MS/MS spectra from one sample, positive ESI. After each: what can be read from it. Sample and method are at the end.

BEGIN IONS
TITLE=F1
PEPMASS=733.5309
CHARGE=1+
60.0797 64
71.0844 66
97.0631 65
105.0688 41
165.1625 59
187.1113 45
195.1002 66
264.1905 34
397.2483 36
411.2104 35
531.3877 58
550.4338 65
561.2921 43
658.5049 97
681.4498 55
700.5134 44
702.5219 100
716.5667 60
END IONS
By mass alone: 165.1625 C12H21+, 105.0688 C8H9+, 71.0844 C5H11+, 60.0797 C3H10N+. Observed at 10.2 min.

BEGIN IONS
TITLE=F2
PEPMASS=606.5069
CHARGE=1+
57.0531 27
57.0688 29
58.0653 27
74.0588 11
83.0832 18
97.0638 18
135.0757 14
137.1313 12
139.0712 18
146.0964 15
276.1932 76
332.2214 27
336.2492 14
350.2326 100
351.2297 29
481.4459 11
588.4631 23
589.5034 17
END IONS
By mass alone: 146.0964 C10H12N+, 137.1313 C10H17+, 74.0588 C3H8NO+, 58.0653 C3H8N+, 57.0688 C4H9+. Observed at 10.2 min.

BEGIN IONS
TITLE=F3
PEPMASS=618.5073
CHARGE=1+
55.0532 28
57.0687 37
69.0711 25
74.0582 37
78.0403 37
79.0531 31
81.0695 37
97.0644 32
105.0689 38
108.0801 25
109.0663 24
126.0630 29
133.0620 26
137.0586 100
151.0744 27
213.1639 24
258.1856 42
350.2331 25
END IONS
Ion formula probably C38H68NO5+. This scan alone may not settle the call. Confidence 0.79. Observed at 10.3 min.

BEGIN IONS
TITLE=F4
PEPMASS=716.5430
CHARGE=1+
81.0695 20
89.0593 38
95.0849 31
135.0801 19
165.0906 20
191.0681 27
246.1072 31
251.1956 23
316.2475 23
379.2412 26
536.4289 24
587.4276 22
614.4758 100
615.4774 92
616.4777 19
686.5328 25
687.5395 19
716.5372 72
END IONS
By mass alone: 135.0801 C9H11O+, 95.0849 C7H11+, 89.0593 C4H9O2+, 81.0695 C6H9+. Observed at 10.3 min.

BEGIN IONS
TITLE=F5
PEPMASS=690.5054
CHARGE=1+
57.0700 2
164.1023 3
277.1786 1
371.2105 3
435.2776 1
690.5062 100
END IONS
Ion formula probably C39H73KNO6+. This ion alone may not settle the call. Confidence 0.71. Observed at 10.3 min.

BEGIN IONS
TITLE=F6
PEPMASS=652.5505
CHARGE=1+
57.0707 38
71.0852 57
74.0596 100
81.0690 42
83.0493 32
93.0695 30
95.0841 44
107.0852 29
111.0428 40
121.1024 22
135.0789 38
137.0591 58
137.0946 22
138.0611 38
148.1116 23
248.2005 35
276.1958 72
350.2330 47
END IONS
Ion formula probably C39H74NO6+. This scan alone may not settle the call. Confidence 0.84. Observed at 10.3 min.

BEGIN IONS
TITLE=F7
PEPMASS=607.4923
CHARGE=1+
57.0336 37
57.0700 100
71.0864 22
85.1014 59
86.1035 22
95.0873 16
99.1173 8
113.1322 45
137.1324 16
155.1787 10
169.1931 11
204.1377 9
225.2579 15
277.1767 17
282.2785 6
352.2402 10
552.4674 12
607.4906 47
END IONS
Ion formula probably C37H67O6+. This scan alone may not settle the call. Confidence 0.83. Observed at 10.4 min.

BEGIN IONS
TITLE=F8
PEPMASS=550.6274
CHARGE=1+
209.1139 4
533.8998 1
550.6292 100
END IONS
The ion is C38H80N+. This scan alone may not settle the call. Observed at 10.4 min.

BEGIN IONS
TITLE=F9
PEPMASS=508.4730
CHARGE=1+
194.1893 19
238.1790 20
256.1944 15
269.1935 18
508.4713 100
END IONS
Ion formula probably C32H62NO3+. Confidence 0.61. Observed at 10.5 min.

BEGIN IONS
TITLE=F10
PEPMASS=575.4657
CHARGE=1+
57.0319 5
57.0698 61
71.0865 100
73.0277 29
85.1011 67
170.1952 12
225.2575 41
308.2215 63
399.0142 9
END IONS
Ion formula probably C36H63O5+. This scan alone may not settle the call. Confidence 0.77. Observed at 10.5 min.

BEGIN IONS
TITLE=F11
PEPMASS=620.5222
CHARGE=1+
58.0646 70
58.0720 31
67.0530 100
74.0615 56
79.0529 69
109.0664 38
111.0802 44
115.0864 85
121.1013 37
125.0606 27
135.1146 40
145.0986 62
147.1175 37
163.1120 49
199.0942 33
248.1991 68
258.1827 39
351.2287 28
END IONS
By mass alone: 121.1013 C9H13+, 115.0864 C5H11N2O+, 111.0802 C7H11O+, 67.0530 C5H7+, 58.0646 C3H8N+. Observed at 10.6 min.

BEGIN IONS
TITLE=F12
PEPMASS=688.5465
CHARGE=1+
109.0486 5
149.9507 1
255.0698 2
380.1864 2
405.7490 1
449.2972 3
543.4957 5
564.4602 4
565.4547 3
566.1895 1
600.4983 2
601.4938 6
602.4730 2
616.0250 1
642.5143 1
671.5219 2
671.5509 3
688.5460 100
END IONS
By mass alone: 109.0486 C3H9O4+. Ranked ion formulas (unconfirmed): C37H74N3O8+ (60% of fragment height). Observed at 10.6 min.

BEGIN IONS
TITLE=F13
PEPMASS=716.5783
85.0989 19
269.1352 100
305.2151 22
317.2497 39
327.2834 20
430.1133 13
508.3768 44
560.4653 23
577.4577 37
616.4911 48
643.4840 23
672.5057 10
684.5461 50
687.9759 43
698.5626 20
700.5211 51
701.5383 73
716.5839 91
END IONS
Mass differences fit H2O to 698.5626, CH4O to 684.5461. Observed at 10.8 min.

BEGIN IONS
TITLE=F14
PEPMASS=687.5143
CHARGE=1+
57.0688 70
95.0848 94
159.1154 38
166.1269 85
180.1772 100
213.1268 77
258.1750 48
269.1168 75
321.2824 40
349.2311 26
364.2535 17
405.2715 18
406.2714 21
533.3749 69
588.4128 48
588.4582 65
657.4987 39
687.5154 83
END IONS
Mass differences fit CH2O to 657.4987. By mass alone: 159.1154 C12H15+, 95.0848 C7H11+, 57.0688 C4H9+. Observed at 10.8 min.

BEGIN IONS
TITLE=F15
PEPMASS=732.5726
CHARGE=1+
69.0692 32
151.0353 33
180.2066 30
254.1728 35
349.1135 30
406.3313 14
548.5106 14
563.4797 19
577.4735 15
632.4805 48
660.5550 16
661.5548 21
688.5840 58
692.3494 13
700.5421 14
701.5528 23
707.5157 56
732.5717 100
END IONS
Mass differences fit CH4O to 700.5421. Ion formula probably C42H79NNaO7+. This ion alone may not settle the call. Confidence 0.62. Observed at 10.8 min.

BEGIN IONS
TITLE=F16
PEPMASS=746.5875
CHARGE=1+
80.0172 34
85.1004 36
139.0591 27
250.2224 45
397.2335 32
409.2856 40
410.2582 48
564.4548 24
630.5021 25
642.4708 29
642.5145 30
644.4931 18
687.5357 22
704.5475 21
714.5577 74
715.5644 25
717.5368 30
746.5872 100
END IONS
Mass differences fit CH4O to 714.5577. By mass alone: 85.1004 C6H13+. Observed at 10.8 min.

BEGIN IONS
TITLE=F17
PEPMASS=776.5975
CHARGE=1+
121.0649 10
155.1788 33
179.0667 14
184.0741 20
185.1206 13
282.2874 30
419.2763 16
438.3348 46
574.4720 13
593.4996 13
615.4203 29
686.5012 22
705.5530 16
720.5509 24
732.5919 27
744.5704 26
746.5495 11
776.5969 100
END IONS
Mass differences fit CH4O to 744.5704. By mass alone: 155.1788 C11H23+, 121.0649 C8H9O+. Observed at 11.1 min.

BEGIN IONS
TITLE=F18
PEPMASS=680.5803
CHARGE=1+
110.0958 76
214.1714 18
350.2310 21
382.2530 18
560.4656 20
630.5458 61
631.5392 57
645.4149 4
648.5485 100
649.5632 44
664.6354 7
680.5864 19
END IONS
Mass differences fit CH4O to 648.5485. By mass alone: 110.0958 C7H12N+. Observed at 11.2 min.

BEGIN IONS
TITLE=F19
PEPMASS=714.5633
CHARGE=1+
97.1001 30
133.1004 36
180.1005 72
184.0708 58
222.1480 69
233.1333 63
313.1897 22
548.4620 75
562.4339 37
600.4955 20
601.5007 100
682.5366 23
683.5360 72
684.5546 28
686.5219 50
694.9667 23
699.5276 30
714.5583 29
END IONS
Mass differences fit CH4O to 682.5366. By mass alone: 133.1004 C10H13+, 97.1001 C7H13+. Observed at 11.2 min.

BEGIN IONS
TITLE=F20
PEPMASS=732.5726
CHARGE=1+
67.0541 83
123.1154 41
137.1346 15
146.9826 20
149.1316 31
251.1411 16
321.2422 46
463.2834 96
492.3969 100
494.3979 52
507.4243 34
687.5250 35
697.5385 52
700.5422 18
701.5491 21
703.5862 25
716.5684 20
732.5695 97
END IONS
Mass differences fit CH4O to 700.5422. By mass alone: 149.1316 C11H17+, 123.1154 C9H15+, 67.0541 C5H7+. Observed at 11.3 min.

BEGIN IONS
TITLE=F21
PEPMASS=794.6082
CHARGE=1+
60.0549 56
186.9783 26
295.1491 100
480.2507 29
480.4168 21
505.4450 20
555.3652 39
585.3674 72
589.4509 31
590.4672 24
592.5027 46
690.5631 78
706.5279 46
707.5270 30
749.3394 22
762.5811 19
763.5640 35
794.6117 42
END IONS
Mass differences fit CH5N to 763.5640, CH4O to 762.5811. Ion formula probably C44H85NNaO9+. This ion alone may not settle the call. Confidence 0.60. Observed at 11.3 min.

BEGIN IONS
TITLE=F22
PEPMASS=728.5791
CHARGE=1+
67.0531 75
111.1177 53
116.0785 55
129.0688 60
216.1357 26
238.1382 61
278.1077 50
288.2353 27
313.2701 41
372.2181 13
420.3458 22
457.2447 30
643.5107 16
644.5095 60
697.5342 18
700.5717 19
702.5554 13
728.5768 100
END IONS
Mass differences fit CH5N to 697.5342. By mass alone: 129.0688 C10H9+, 67.0531 C5H7+. Ranked ion formulas (unconfirmed): C40H78N3O8+ (72% of fragment height). Observed at 11.5 min.

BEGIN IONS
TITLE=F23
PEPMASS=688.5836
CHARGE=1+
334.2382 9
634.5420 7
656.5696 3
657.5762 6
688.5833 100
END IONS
Reads as inorganic or metal-containing ion. Confidence 0.65. Observed at 11.8 min.

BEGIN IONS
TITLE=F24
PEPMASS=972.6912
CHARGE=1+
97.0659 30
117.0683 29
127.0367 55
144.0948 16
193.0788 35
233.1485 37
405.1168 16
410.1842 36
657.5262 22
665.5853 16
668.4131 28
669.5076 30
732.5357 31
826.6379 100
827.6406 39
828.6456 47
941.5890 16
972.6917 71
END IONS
Ion formula probably C53H99NO12P+. Observed at 11.9 min.

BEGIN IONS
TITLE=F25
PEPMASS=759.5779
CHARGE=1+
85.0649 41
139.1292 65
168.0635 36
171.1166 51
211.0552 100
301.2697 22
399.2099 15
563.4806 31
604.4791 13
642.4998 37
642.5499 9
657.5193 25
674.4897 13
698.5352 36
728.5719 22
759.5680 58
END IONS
By mass alone: 171.1166 C13H15+, 85.0649 C5H9O+. Observed at 11.9 min.

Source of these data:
Organism or sample type: Tunicata
MS platform: 6545 Q-TOF LC/MS
Preparation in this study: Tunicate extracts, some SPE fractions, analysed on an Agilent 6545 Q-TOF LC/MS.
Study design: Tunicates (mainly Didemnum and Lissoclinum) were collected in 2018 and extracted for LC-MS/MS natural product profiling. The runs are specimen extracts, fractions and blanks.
Material: tunicate
Method: Agilent 6545 Q-TOF LC/MS
Study: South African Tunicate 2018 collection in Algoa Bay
